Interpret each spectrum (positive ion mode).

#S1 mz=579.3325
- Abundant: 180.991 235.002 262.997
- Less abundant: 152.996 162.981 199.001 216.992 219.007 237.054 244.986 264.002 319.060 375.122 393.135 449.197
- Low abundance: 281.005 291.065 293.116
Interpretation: C28H52O10P+; most likely C28H51O10P as [M+H]+. No structure assigned. This scan alone may not settle the call. Estimated probability 0.75. Retention time: 8.2 min.
Structure candidates for C28H51O10P [M+H]+, most likely first: 13% CCCCOC(=O)CC(C(=O)OCCCC)P(=O)(OCCCC)C(CC(=O)OCCCC)C(=O)OCCCC (in silico); 87% other

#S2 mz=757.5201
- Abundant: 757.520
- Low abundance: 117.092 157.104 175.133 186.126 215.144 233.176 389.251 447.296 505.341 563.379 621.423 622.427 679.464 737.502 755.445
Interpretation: Tentative composition C42H75N2NaO6P+. Another ion of the same compound would help confirm this. Estimated probability 0.80. Retention time: 9.4 min.

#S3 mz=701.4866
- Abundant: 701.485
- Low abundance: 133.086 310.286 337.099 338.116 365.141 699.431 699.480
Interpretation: Tentative composition C36H70NaO11+. This scan alone may not settle the call. Retention time: 8.4 min.

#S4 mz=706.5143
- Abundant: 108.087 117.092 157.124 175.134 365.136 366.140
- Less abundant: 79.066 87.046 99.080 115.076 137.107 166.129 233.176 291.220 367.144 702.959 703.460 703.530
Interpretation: Tentative composition C41H73NO6P+. Another ion of the same compound would help confirm this. Retention time: 9.2 min.

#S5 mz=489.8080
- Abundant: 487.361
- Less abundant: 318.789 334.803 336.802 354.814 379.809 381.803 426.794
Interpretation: Likely inorganic or metal-containing ion. Estimated probability 0.80. Retention time: 11.0 min.

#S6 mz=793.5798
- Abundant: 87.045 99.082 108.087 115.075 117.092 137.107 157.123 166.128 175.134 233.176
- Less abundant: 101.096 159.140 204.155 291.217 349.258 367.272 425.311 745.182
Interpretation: Low-mass fragments fit 159.140 C9H19O2+, 87.045 C4H7O2+. No confident formula. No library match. Retention time: 9.8 min.

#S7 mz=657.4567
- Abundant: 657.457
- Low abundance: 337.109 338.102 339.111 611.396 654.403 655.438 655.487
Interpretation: Composition C34H66NaO10+; not identified further. This scan alone may not settle the call. Retention time: 8.5 min.

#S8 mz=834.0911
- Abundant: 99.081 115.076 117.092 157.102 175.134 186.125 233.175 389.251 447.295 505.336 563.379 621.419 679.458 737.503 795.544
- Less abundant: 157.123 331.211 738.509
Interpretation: No confident formula. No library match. Retention time: 10.0 min.

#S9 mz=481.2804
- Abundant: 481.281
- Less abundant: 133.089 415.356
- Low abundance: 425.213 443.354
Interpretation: Tentative composition C32H37N2O2+. This scan alone may not settle the call. Retention time: 8.2 min.

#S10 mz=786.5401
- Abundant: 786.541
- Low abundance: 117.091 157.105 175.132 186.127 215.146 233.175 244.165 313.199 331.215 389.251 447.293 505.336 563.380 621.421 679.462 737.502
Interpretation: Tentative composition C44H78NNaO7P+. Another ion of the same compound would help confirm this. Retention time: 9.6 min.

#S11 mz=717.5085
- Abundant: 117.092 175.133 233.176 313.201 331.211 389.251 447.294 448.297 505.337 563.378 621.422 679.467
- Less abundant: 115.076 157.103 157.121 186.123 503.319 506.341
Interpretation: Ranked ion formulas (unconfirmed): C39H74O9P+ 0.35; C46H69O6+ 0.09. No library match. Retention time: 9.2 min.

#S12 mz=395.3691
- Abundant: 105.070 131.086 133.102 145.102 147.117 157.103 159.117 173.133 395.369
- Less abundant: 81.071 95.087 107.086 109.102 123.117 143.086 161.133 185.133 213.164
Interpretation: Peaks explained: 173.133 C13H17+, 159.117 C12H15+, 147.117 C11H15+, 145.102 C11H13+, 133.102 C10H13+, 131.086 C10H11+. Tentative composition C29H47+. Likely class: Steroids and steroid derivatives. Estimated probability 0.88. Retention time: 9.2 min.
Structure candidates, most likely first: 19% Ikshusterol, CCC(CCC(C)C1CCC2C3C(O)C=C4CC(O)CCC4(C)C3CCC12C)C(C)C as [M+H-2H2O]+; 4% Stigmast-4-ene-3,6-diol, CCC(CCC(C)C1CCC2C3CC(O)C4=CC(O)CCC4(C)C3CCC12C)C(C)C as [M+H-2H2O]+; 4% CCC(CCC(C)C1CCC2C3C=CC4=CC=CCC4(C)C3CCC12C)C(C)C as [M+H]+; 73% other

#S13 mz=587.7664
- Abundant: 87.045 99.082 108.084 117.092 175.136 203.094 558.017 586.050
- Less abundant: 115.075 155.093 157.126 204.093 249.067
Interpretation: Low-mass fragments fit 99.082 C6H11O+, 87.045 C4H7O2+. No confident formula. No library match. Retention time: 10.3 min.

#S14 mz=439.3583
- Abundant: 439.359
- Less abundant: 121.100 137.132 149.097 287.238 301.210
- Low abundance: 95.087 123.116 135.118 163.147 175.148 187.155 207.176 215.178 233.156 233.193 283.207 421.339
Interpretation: Peaks explained: 287.238 C20H31O+, 149.097 C10H13O+, 137.132 C10H17+. C30H47O2+; most likely C30H46O2 as [M+H]+. No structure assigned. Likely class: Prenol lipids. Estimated probability 0.77. Retention time: 9.1 min.
Structure candidates for C30H46O2 [M+H]+, most likely first: 36% Olean-12-ene-3,11-dione, CC1(C)CCC2(C)CCC3(C)C(=CC(=O)C4C5(C)CCC(=O)C(C)(C)C5CCC43C)C2C1; 15% CC1(CO)CCC2(C)CCC3(C)C(=CC(=O)C4C5(C)CC=CC(C)(C)C5CCC43C)C2C1; 14% CC1CCC2(C)CCC3(C)C(=CC(=O)C4C5(C)CCC(=O)C(C)(C)C5CCC43C)C2C1C; 35% other

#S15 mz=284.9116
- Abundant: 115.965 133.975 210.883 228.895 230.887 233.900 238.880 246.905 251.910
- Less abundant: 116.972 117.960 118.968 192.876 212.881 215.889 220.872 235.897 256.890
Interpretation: Likely inorganic or metal-containing ion. Estimated probability 0.80. Retention time: 10.5 min.

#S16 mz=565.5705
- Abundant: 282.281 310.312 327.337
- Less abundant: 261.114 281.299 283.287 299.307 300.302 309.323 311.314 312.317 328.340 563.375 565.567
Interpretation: Main product ions: 327.337 C20H43N2O+, 310.312 C20H40NO+, 282.281 C18H36NO+. Likely N-[2-(hexadecanoylamino)ethyl]octadecanamide, CCCCCCCCCCCCCCCCCC(=O)NCCNC(=O)CCCCCCCCCCCCCCC or a close isomer (C36H72N2O2, [M+H]+). Likely class: Fatty Acyls. Estimated probability 0.73. Retention time: 9.7 min.
Structure candidates for C36H72N2O2 [M+H]+, most likely first: 73% N-[2-(hexadecanoylamino)ethyl]octadecanamide, CCCCCCCCCCCCCCCCCC(=O)NCCNC(=O)CCCCCCCCCCCCCCC; 27% other

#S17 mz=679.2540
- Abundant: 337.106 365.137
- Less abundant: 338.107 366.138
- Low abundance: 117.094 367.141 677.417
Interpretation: Ranked ion formulas (unconfirmed): C40H39O10+ 0.17. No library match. Retention time: 10.1 min.

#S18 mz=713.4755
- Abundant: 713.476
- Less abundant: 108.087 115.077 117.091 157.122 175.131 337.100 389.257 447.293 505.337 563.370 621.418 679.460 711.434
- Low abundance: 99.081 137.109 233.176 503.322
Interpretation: Low-mass fragments fit 137.109 C8H13N2+. No confident formula. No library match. Retention time: 9.3 min.

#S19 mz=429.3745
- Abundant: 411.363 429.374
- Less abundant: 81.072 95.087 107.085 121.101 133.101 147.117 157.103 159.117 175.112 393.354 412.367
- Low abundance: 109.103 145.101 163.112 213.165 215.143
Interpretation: Neutral losses: H2O to 411.363, 2 H2O to 393.354. [M+H]+ of C29H48O2; a weak lead is CCC(CCC(C)C1CCC2C3C(=O)C=C4CC(O)CCC4(C)C3CCC12C)C(C)C or something close to it. Likely class: Steroids and steroid derivatives. Estimated probability 0.51. Retention time: 9.4 min.
Structure candidates for C29H48O2 [M+H]+, most likely first: 35% CCC(CCC(C)C1CCC2C3C(=O)C=C4CC(O)CCC4(C)C3CCC12C)C(C)C; 7% CCC(CCC(C)C1CCC2C3C(C=O)=C4CC(O)CCC4(C)C3CCC12C)C(C)C; 5% Stigmastane-3,6-dione, CCC(CCC(C)C1CCC2C3CC(=O)C4CC(=O)CCC4(C)C3CCC12C)C(C)C; 53% other

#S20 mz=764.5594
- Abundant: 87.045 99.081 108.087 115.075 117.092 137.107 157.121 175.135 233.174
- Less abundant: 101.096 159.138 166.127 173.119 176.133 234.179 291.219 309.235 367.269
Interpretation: Tentative composition C44H79NO7P+. This scan alone may not settle the call. Estimated probability 0.73. Retention time: 9.6 min.

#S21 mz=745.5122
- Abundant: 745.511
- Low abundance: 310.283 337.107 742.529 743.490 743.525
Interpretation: Tentative composition C38H74NaO12+. Another ion of the same compound would help confirm this. Retention time: 8.4 min.

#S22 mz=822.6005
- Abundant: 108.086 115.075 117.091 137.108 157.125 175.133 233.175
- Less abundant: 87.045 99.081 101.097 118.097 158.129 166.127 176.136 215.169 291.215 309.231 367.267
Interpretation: Low-mass fragments fit 137.108 C8H13N2+, 87.045 C4H7O2+. No confident formula. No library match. Retention time: 10.0 min.

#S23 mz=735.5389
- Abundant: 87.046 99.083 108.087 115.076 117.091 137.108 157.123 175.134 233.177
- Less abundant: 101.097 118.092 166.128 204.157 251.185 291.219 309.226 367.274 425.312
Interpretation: Tentative composition C42H76N2O6P+. This scan alone may not settle the call. Estimated probability 0.81. Retention time: 9.4 min.

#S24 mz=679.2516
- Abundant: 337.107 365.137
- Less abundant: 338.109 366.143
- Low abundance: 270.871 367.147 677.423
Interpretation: Ranked ion formulas (unconfirmed): C40H39O10+ 0.20. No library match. Retention time: 10.7 min.

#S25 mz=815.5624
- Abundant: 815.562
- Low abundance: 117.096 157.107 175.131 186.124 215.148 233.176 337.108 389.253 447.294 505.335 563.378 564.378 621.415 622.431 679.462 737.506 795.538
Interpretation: Tentative composition C46H81NaO8P+. Another ion of the same compound would help confirm this. Estimated probability 0.57. Retention time: 9.8 min.

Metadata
Organism or sample type: Homo sapiens
Acquired on: maXis
Preparation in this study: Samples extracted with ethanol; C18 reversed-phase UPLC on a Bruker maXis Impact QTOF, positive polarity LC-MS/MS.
Material: skin swab
Clinical group: healthy late preterm infant
Method: C18 RP-UPLC maXis Impact positive mode
